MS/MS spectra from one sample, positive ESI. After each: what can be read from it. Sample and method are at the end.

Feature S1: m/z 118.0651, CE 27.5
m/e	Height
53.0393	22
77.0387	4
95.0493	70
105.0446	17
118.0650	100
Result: Tentative composition C8H8N+.

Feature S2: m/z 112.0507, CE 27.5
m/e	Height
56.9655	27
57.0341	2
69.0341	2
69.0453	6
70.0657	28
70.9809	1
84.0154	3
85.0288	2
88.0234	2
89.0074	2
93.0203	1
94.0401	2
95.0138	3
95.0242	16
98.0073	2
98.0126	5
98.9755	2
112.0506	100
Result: Precursor loses NH3 to 95.0242, HNCO to 69.0453. By mass alone: 95.0242 C4H3N2O+, 94.0401 C4H4N3+, 85.0288 C4H5O2+. No confident formula. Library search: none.

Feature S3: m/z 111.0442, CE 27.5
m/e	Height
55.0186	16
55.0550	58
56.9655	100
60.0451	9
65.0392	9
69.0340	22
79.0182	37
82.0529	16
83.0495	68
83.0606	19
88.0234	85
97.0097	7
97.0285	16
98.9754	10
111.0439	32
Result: Ion formula C6H7O2+; adduct and structure open.

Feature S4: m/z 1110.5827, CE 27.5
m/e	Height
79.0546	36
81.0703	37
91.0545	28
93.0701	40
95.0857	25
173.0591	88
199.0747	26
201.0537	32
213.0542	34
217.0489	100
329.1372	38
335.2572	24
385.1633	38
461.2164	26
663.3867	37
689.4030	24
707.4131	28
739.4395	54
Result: By mass alone: 95.0857 C7H11+, 93.0701 C7H9+, 91.0545 C7H7+, 81.0703 C6H9+, 79.0546 C6H7+. Commonly read as 91.0545 (benzyl or tropylium), though other structures fit. No confident formula. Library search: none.

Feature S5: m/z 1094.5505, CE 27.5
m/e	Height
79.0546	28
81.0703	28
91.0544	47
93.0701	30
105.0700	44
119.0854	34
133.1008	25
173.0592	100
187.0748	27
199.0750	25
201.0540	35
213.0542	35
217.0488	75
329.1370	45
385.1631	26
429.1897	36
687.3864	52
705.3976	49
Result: Tentative composition C55H84NO21+.
Ranked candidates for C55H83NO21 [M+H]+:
- 0.43 avenacin A-1, CNc1ccccc1C(=O)OC1CC2(C)C(O)CC3(C)C4(C)CCC5C(C)(CO)C(OC6OCC(OC7OC(CO)C(O)C(O)C7O)C(O)C6OC6OC(CO)C(O)C(O)C6O)CCC5(C)C4CC4OC43C2CC1(C)C=O
- 0.57 not listed
Annotated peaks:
- 79.0546 C6H7+
- 81.0703 C6H9+
- 91.0544 C7H7+
- 93.0701 C7H9+
- 105.0700 C8H9+
- 119.0854 C9H11+
- 133.1008 C10H13+
- 173.0592 C11H9O2+
- 187.0748 C12H11O2+
- 199.0750 C13H11O2+
- 201.0540 C12H9O3+
- 213.0542 C13H9O3+
- 217.0488 C12H9O4+
- 329.1370 C19H21O5+
- 385.1631 C22H25O6+
- 429.1897 C24H29O7+
- 687.3864 C42H55O8+
- 705.3976 C42H57O9+

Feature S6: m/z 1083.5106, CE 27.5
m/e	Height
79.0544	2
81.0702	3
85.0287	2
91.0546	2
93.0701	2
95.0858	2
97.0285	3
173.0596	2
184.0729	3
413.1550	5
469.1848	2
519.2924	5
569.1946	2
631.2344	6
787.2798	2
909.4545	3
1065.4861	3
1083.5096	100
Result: By mass alone: 97.0285 C5H5O2+, 95.0858 C7H11+, 93.0701 C7H9+, 91.0546 C7H7+, 85.0287 C4H5O2+, 81.0702 C6H9+, 79.0544 C6H7+. Commonly read as 91.0546 (benzyl or tropylium), though other structures fit. No confident formula. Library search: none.

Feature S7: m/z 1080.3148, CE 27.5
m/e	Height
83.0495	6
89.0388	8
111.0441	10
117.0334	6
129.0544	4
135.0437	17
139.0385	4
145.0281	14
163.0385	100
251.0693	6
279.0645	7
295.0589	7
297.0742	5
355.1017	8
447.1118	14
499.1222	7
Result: By mass alone: 111.0441 C6H7O2+, 89.0388 C7H5+, 83.0495 C5H7O+. No confident formula. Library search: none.

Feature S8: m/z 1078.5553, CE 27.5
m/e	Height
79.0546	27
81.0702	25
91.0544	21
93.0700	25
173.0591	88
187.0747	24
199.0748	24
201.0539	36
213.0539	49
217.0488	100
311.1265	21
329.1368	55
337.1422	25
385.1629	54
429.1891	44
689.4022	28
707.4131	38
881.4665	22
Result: By mass alone: 93.0700 C7H9+, 91.0544 C7H7+, 81.0702 C6H9+, 79.0546 C6H7+. Commonly read as 91.0544 (benzyl or tropylium), though other structures fit. No confident formula. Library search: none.

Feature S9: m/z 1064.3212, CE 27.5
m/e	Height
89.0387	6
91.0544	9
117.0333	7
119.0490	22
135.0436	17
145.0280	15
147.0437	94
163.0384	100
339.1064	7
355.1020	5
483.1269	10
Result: Tentative composition C48H58NO26+. Class: Flavonoids.
Annotated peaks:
- 89.0387 C7H5+
- 91.0544 C7H7+
- 117.0333 C8H5O+
- 119.0490 C8H7O+
- 135.0436 C8H7O2+
- 145.0280 C9H5O2+
- 147.0437 C9H7O2+
- 163.0384 C9H7O3+
- 339.1064 C16H19O8+
- 355.1020 C16H19O9+
- 483.1269 C25H23O10+

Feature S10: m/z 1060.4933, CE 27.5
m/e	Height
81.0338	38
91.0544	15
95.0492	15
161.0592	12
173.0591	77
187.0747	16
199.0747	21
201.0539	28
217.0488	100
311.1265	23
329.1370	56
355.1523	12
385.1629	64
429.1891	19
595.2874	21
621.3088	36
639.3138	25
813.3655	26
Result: By mass alone: 95.0492 C6H7O+, 91.0544 C7H7+, 81.0338 C5H5O+. No confident formula. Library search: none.

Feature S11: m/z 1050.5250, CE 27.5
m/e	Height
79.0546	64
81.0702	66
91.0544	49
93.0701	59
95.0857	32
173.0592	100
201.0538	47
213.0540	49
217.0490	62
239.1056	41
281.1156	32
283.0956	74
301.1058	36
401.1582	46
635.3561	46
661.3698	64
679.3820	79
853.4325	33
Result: By mass alone: 95.0857 C7H11+, 93.0701 C7H9+, 91.0544 C7H7+, 81.0702 C6H9+, 79.0546 C6H7+. Commonly read as 91.0544 (benzyl or tropylium), though other structures fit. No confident formula. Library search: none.

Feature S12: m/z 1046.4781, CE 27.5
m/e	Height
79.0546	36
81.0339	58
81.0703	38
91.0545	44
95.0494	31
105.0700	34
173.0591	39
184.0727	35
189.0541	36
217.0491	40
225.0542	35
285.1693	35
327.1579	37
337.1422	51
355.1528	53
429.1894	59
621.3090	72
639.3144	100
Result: By mass alone: 105.0700 C8H9+, 95.0494 C6H7O+, 91.0545 C7H7+, 81.0703 C6H9+, 81.0339 C5H5O+, 79.0546 C6H7+. Commonly read as 91.0545 (benzyl or tropylium), though other structures fit. No confident formula. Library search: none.

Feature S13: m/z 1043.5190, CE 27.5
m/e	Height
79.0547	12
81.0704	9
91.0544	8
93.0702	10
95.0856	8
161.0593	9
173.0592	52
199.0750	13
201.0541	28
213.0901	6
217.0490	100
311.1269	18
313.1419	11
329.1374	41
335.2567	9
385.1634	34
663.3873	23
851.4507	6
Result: By mass alone: 95.0856 C7H11+, 93.0702 C7H9+, 91.0544 C7H7+, 81.0704 C6H9+, 79.0547 C6H7+. No confident formula. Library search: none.

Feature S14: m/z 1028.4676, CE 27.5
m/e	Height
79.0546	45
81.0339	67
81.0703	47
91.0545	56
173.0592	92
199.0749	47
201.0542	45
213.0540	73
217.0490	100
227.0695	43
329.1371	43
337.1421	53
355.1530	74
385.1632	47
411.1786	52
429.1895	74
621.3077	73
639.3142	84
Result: By mass alone: 91.0545 C7H7+, 81.0703 C6H9+, 81.0339 C5H5O+, 79.0546 C6H7+. Commonly read as 91.0545 (benzyl or tropylium), though other structures fit. No confident formula. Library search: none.

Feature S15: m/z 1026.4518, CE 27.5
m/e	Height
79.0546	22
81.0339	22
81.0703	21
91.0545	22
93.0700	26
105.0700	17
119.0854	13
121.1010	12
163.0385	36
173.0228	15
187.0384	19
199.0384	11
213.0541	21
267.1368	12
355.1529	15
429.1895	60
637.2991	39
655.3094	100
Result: By mass alone: 121.1010 C9H13+, 119.0854 C9H11+, 105.0700 C8H9+, 93.0700 C7H9+, 91.0545 C7H7+, 81.0703 C6H9+, 81.0339 C5H5O+, 79.0546 C6H7+. Commonly read as 91.0545 (benzyl or tropylium), though other structures fit. No confident formula. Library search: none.

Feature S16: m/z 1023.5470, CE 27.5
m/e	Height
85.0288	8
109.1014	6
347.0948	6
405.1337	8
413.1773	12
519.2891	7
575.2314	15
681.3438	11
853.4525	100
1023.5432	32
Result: By mass alone: 109.1014 C8H13+, 85.0288 C4H5O2+. No confident formula. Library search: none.

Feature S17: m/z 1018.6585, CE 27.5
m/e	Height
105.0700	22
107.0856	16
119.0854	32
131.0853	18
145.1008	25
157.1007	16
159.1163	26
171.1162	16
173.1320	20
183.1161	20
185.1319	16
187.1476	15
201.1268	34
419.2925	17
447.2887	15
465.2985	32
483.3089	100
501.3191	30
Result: By mass alone: 173.1320 C13H17+, 171.1162 C13H15+, 159.1163 C12H15+, 157.1007 C12H13+, 145.1008 C11H13+, 131.0853 C10H11+, 119.0854 C9H11+, 107.0856 C8H11+, 105.0700 C8H9+. No confident formula. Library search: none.

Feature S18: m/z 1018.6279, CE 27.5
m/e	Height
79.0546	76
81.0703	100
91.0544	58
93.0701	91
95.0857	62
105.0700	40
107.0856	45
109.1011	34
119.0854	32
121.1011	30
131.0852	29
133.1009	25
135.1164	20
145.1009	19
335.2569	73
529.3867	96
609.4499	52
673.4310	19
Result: Tentative composition C52H92NO18+.
Annotated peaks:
- 79.0546 C6H7+
- 81.0703 C6H9+
- 91.0544 C7H7+
- 93.0701 C7H9+
- 95.0857 C7H11+
- 105.0700 C8H9+
- 107.0856 C8H11+
- 109.1011 C8H13+
- 119.0854 C9H11+
- 121.1011 C9H13+
- 131.0852 C10H11+
- 133.1009 C10H13+
- 135.1164 C10H15+
- 145.1009 C11H13+
- 335.2569 C21H35O3+

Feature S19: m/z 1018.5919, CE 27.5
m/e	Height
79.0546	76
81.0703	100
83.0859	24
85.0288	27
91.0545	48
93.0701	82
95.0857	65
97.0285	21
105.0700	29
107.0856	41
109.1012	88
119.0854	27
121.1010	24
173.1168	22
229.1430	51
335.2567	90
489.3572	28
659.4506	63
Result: Tentative composition C51H88NO19+.
Annotated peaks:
- 79.0546 C6H7+
- 81.0703 C6H9+
- 83.0859 C6H11+
- 85.0288 C4H5O2+
- 91.0545 C7H7+
- 93.0701 C7H9+
- 95.0857 C7H11+
- 97.0285 C5H5O2+
- 105.0700 C8H9+
- 107.0856 C8H11+
- 109.1012 C8H13+
- 119.0854 C9H11+
- 121.1010 C9H13+
- 173.1168 C9H17O3+
- 229.1430 C12H21O4+
- 335.2567 C21H35O3+
- 489.3572 C30H49O5+
- 659.4506 C39H63O8+

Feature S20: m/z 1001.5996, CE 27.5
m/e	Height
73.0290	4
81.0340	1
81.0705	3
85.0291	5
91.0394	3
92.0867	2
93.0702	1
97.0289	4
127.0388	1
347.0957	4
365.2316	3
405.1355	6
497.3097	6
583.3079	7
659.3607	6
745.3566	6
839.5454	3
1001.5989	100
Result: By mass alone: 127.0388 C6H7O3+, 97.0289 C5H5O2+, 93.0702 C7H9+, 91.0394 C3H7O3+. No confident formula. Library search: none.

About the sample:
Organism listed for the study: Nerium oleander
Acquired on: Q Exactive
Dataset: Reference metabolome of Nerium oleander, several tissues, redundant spectra removed
